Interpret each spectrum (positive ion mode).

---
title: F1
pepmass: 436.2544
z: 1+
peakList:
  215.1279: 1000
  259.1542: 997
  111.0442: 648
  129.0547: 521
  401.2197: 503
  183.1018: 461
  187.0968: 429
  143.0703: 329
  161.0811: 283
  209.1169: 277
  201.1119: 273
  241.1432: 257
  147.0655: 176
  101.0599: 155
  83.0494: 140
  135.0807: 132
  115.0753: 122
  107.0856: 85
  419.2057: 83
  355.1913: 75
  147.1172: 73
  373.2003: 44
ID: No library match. Formula: undetermined. Fragments with one fitting formula: 161.0811 C7H13O4+, 147.1172 C11H15+, 147.0655 C6H11O4+, 143.0703 C7H11O3+, 135.0807 C9H11O+, 129.0547 C6H9O3+, 115.0753 C6H11O2+, 111.0442 C6H7O2+, 107.0856 C8H11+, 101.0599 C5H9O2+, 83.0494 C5H7O+. It comes off at 523 s.

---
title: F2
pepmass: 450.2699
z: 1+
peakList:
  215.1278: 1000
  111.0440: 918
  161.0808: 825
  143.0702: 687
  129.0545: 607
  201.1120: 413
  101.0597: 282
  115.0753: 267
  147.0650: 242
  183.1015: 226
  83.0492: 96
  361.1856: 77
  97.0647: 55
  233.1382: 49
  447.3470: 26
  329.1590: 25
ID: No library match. Formula: undetermined. Fragments with one fitting formula: 143.0702 C7H11O3+, 129.0545 C6H9O3+, 115.0753 C6H11O2+, 111.0440 C6H7O2+, 101.0597 C5H9O2+, 97.0647 C6H9O+, 83.0492 C5H7O+. It comes off at 523 s.

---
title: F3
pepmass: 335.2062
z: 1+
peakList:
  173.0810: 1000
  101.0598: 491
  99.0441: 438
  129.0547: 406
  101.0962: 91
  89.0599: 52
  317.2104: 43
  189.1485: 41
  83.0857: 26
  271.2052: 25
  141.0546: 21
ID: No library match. Formula: undetermined. Fragments with one fitting formula: 173.0810 C8H13O4+, 129.0547 C6H9O3+, 101.0962 C6H13O+, 101.0598 C5H9O2+, 99.0441 C5H7O2+, 89.0599 C4H9O2+. It comes off at 524 s.

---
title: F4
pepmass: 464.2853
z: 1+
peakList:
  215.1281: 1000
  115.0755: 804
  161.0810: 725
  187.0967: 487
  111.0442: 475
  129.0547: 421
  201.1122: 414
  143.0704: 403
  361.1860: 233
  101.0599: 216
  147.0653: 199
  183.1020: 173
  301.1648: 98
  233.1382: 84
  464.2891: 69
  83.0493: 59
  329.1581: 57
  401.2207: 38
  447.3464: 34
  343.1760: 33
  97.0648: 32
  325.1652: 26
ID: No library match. Formula: undetermined. Fragments with one fitting formula: 161.0810 C7H13O4+, 147.0653 C6H11O4+, 143.0704 C7H11O3+, 129.0547 C6H9O3+, 115.0755 C6H11O2+, 111.0442 C6H7O2+, 101.0599 C5H9O2+, 83.0493 C5H7O+. It comes off at 525 s.

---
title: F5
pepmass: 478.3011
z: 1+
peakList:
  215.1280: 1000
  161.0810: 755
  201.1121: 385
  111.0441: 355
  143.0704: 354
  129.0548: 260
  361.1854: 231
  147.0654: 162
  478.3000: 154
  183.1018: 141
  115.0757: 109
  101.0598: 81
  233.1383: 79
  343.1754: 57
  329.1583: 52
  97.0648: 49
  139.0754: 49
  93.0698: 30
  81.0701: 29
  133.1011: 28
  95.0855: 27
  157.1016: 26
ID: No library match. Formula: undetermined. Fragments with one fitting formula: 161.0810 C7H13O4+, 147.0654 C6H11O4+, 143.0704 C7H11O3+, 129.0548 C6H9O3+, 115.0757 C6H11O2+, 111.0441 C6H7O2+, 101.0598 C5H9O2+. It comes off at 525 s.

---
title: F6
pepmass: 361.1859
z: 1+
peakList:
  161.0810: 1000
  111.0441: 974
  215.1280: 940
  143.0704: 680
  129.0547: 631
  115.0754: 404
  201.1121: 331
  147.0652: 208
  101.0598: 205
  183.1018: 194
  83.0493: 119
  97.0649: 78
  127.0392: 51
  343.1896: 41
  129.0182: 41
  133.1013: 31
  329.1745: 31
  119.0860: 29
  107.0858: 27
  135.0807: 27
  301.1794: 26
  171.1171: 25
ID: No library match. Formula: undetermined. Fragments with one fitting formula: 161.0810 C7H13O4+, 143.0704 C7H11O3+, 129.0547 C6H9O3+, 127.0392 C6H7O3+, 115.0754 C6H11O2+, 111.0441 C6H7O2+, 101.0598 C5H9O2+, 97.0649 C6H9O+, 83.0493 C5H7O+. It comes off at 525 s.

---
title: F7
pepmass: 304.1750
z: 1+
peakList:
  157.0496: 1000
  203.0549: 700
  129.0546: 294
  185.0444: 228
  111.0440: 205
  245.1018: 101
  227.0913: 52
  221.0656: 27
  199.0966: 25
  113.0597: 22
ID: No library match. Formula: undetermined. Fragments with one fitting formula: 129.0546 C6H9O3+, 111.0440 C6H7O2+. It comes off at 526 s.

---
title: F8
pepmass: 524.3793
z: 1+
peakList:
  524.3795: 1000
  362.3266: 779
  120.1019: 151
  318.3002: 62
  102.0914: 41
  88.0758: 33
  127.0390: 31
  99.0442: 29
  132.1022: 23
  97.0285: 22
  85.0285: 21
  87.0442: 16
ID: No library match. Formula: undetermined. Fragments with one fitting formula: 120.1019 C5H14NO2+, 102.0914 C5H12NO+. It comes off at 527 s.

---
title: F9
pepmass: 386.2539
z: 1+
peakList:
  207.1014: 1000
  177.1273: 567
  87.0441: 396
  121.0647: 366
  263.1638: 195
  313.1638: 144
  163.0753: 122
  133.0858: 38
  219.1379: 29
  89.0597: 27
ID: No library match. Formula: undetermined. Fragments with one fitting formula: 121.0647 C8H9O+, 87.0441 C4H7O2+. It comes off at 527 s.

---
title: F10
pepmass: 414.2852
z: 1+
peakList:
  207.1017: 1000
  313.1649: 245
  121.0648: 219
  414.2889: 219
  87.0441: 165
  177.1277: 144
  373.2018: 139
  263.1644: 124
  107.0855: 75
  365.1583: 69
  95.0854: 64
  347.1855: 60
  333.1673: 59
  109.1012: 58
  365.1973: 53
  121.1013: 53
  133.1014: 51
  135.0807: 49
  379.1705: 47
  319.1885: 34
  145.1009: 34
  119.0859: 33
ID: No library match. Formula: undetermined. Fragments with one fitting formula: 133.1014 C10H13+, 121.1013 C9H13+, 121.0648 C8H9O+, 109.1012 C8H13+, 107.0855 C8H11+, 95.0854 C7H11+, 87.0441 C4H7O2+. It comes off at 528 s.

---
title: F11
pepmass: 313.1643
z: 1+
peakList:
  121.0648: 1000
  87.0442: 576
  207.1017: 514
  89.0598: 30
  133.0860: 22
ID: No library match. Formula: undetermined. Fragments with one fitting formula: 121.0648 C8H9O+, 87.0442 C4H7O2+. It comes off at 529 s.

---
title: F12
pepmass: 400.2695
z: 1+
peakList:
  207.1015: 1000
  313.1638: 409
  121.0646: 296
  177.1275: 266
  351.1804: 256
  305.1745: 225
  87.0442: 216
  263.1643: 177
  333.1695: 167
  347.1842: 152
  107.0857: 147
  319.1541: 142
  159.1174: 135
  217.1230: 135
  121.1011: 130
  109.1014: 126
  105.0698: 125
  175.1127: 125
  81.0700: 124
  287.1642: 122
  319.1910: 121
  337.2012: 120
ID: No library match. Formula: undetermined. Fragments with one fitting formula: 159.1174 C12H15+, 121.1011 C9H13+, 121.0646 C8H9O+, 109.1014 C8H13+, 107.0857 C8H11+, 105.0698 C8H9+, 87.0442 C4H7O2+, 81.0700 C6H9+. It comes off at 530 s.

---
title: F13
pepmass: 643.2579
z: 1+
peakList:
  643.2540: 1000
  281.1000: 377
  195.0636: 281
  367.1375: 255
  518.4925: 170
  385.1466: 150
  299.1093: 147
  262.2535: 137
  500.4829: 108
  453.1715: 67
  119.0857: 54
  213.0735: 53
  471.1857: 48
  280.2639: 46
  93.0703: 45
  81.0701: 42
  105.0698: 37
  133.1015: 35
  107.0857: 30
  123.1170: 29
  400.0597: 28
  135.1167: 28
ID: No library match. Formula: undetermined. Fragments with one fitting formula: 135.1167 C10H15+, 133.1015 C10H13+, 123.1170 C9H15+, 119.0857 C9H11+, 107.0857 C8H11+, 105.0698 C8H9+, 93.0703 C7H9+, 81.0701 C6H9+. It comes off at 530 s.

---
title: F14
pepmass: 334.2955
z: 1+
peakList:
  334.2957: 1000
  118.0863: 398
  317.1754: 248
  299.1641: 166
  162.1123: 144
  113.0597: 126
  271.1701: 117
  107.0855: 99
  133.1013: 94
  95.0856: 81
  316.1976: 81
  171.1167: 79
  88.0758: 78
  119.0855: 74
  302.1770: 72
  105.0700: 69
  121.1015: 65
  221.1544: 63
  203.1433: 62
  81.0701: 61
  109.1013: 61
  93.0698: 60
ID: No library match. Formula: undetermined. Fragments with one fitting formula: 162.1123 C7H16NO3+, 133.1013 C10H13+, 121.1015 C9H13+, 119.0855 C9H11+, 118.0863 C5H12NO2+, 113.0597 C6H9O2+, 109.1013 C8H13+, 107.0855 C8H11+, 105.0700 C8H9+, 95.0856 C7H11+, 93.0698 C7H9+, 88.0758 C4H10NO+, 81.0701 C6H9+. It comes off at 533 s.

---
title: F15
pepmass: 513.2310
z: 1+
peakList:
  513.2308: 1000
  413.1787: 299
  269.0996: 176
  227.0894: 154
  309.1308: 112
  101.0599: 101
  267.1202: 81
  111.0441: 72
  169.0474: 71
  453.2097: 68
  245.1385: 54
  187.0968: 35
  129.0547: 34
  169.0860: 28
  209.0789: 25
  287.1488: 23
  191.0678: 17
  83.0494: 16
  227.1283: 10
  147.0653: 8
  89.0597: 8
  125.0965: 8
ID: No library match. Formula: undetermined. Fragments with one fitting formula: 129.0547 C6H9O3+, 111.0441 C6H7O2+, 101.0599 C5H9O2+, 83.0494 C5H7O+. It comes off at 534 s.

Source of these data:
Source given for the study: environmental samples
Instrument: Q Exactive
Sample: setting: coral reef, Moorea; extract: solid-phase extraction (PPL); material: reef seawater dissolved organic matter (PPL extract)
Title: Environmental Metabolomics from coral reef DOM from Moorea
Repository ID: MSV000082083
